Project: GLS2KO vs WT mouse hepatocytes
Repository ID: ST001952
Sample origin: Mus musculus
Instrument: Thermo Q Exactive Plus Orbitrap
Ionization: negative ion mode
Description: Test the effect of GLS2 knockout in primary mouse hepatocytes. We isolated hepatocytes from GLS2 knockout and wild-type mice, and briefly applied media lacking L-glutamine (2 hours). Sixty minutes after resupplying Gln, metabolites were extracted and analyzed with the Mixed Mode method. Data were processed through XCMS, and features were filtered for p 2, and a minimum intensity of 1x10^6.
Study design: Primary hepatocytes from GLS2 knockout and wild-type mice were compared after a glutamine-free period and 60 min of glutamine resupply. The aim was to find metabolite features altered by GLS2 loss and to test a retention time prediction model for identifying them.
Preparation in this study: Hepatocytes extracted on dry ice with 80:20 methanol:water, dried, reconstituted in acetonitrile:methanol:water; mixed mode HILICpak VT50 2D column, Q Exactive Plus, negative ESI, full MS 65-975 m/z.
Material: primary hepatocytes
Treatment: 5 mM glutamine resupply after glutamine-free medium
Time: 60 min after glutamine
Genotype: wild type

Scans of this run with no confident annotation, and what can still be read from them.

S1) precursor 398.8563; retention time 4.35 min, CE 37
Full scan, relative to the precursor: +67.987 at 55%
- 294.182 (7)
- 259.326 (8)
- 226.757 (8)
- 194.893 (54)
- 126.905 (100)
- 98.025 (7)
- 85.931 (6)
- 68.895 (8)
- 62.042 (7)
Reads as inorganic or metal-containing ion. Confidence 0.65.

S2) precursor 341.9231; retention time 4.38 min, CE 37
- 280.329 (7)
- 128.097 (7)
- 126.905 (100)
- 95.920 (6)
Reads as inorganic or metal-containing ion. Confidence 0.65.

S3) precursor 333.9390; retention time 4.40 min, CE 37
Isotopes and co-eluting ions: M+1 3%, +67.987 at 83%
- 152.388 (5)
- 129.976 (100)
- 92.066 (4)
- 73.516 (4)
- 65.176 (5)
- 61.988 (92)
Probably not a sample metabolite as such: salt cluster ion, C4H4NO11Na4-. Confidence 0.96.

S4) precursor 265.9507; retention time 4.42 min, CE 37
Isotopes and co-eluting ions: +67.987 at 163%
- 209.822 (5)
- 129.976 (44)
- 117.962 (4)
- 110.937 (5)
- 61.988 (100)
Probably not a sample metabolite as such: salt cluster ion, C3H3NO9Na3-. This scan alone may not settle the call. Confidence 0.95.

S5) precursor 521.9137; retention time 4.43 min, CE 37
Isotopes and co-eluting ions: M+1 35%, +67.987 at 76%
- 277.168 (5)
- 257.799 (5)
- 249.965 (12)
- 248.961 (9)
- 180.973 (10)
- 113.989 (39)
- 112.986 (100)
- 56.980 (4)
Reads as inorganic or metal-containing ion. Confidence 0.80.

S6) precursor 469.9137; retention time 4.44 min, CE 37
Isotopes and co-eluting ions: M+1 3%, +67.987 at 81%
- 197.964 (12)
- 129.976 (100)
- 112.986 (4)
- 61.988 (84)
Reads as inorganic or metal-containing ion. Confidence 0.80.

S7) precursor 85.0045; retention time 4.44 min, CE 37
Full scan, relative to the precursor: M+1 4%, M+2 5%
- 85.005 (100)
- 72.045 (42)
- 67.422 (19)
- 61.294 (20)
Composition C2HN2O2-; not identified further. This scan alone may not settle the call.

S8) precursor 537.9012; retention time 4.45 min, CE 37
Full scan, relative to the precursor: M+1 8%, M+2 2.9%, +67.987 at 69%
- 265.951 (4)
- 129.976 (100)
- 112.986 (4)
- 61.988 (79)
Reads as inorganic or metal-containing ion. Confidence 0.80.

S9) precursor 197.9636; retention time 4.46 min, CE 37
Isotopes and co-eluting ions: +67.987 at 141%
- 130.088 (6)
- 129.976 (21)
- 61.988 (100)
Tentative formulas, best first: C4H5ClNO4S-, score 0.14.

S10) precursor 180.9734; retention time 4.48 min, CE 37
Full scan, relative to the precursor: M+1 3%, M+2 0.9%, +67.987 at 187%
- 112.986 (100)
Probably not a sample metabolite as such: salt cluster ion, C3H3O6Na2-. This scan alone may not settle the call. Confidence 0.95.

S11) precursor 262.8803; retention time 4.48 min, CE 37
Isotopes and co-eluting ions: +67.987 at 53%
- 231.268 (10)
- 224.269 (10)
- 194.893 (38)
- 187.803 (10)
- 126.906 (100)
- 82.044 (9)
Reads as inorganic or metal-containing ion. Confidence 0.65.

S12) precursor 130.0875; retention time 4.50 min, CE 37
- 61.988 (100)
Composition C6H12NO2-; not identified further. Much of the strong signal is not assigned to this ion. The spectrum may be mixed.

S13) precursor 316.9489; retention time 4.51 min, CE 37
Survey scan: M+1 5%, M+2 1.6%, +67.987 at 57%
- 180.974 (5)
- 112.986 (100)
Probably not a sample metabolite as such: salt cluster ion, C5HO6F6Na2-. Confidence 0.95.

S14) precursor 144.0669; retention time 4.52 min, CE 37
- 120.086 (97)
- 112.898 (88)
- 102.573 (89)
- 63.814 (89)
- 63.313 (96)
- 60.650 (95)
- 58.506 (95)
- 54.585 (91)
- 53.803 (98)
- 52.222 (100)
Composition C6H10NO3-; not identified further. This scan alone may not settle the call. Much of the strong signal is not assigned to this ion.

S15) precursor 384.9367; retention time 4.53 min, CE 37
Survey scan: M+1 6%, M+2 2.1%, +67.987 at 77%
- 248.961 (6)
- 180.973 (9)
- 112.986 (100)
Probably not a sample metabolite as such: salt cluster ion, C6O6F9Na2-. Confidence 0.96.

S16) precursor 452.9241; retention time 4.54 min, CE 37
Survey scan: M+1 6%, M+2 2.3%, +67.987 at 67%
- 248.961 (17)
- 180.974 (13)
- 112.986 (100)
Reads as inorganic or metal-containing ion. Confidence 0.80.

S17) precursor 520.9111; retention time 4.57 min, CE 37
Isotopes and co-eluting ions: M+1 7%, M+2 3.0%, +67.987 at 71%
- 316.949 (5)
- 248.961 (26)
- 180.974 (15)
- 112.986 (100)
Reads as inorganic or metal-containing ion. Confidence 0.80.

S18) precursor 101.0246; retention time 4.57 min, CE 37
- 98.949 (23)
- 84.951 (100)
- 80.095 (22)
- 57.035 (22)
Likely formula C4H6O3 ([M-H]-, ion C4H5O3-). The spectrum may be mixed.

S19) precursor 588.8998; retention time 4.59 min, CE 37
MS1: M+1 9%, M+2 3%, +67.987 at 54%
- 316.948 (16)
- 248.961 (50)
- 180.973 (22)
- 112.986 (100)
Reads as inorganic or metal-containing ion. Confidence 0.80.
